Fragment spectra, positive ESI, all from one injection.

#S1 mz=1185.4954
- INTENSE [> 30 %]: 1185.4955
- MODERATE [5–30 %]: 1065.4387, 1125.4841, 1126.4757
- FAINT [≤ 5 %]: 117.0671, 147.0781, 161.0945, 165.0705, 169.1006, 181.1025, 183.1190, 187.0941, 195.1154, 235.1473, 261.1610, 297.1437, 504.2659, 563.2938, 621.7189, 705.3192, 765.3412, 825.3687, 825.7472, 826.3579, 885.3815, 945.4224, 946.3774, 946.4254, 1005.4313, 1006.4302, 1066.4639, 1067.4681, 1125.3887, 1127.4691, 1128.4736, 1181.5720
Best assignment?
Losses from the precursor: C6H12O6 to 1005.4313. By mass alone: 169.1006 C13H13+. RT = 5.5 min

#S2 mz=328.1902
- INTENSE [> 30 %]: 131.0473 [C9H7O+], 161.0589 [C10H9O2+], 328.1889 [precursor]
- MODERATE [5–30 %]: 107.0829, 132.0481, 135.0414, 167.1317, 227.1071, 230.1257
- FAINT [≤ 5 %]: 79.0497, 103.0534 [C8H7+], 152.1069 [C9H14NO+], 255.1005 [C16H15O3+ loss of C4H11N]
Identity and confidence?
Tentative composition C20H26NO3+. A better scan would help confirm this. RT = 5.6 min

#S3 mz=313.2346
- INTENSE [> 30 %]: 149.0586 [C9H9O2+], 313.2343 [precursor]
- MODERATE [5–30 %]: 105.0327 [C7H5O+], 150.0628
Identity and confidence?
Tentative composition C18H33O4+. A better scan would help confirm this. RT = 5.6 min

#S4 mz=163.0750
- INTENSE [> 30 %]: 163.0743 [precursor]
- MODERATE [5–30 %]: 105.0307, 119.0477 [C8H7O+ loss of C2H4O]
- FAINT [≤ 5 %]: 77.0290, 95.0512, 105.0097, 120.0556
What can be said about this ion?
Ion formula C10H11O2+; adduct and structure open. A better scan would help confirm this. RT = 5.6 min.
Possible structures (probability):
CC(C)C(=O)c1ccc(O)c(O)c1 as [M+H-H2O]+: 0.25
2-(methoxymethoxy)ethynylbenzene, COCOC#Cc1ccccc1 as [M+H]+: 0.04
4-(3-hydroxyprop-2-enyl)benzaldehyde, O=Cc1ccc(CC=CO)cc1 as [M+H]+: 0.04
Allyl benzoate, C=CCOC(=O)c1ccccc1 as [M+H]+: 0.03
something else: 0.64

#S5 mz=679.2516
- INTENSE [> 30 %]: 351.1199 [C21H19O5+]
- MODERATE [5–30 %]: 337.1050 [C20H17O5+], 352.1224, 365.1348
Identity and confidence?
Tentative composition C38H40NaO10+. RT = 5.6 min

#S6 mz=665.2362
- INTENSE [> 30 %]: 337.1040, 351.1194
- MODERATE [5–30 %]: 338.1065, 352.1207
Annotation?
Tentative formulas, best first: C27H41N2O17+ 0.11; C25H42N2NaO17+ 0.09. RT = 5.6 min

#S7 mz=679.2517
- INTENSE [> 30 %]: 351.1194
- MODERATE [5–30 %]: 337.1043 [C20H17O5+], 352.1240, 365.1347
Which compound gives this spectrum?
Tentative composition C38H40NaO10+. RT = 5.6 min

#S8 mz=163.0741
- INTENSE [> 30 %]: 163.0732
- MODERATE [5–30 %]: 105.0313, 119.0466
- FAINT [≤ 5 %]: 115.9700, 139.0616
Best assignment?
Tentative composition C10H11O2+. A better scan would help confirm this. RT = 5.6 min

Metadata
Organism or sample type: Homo sapiens
Mass spectrometer: maXis
Sample metadata: material: feces
Title: Danone fermentation study
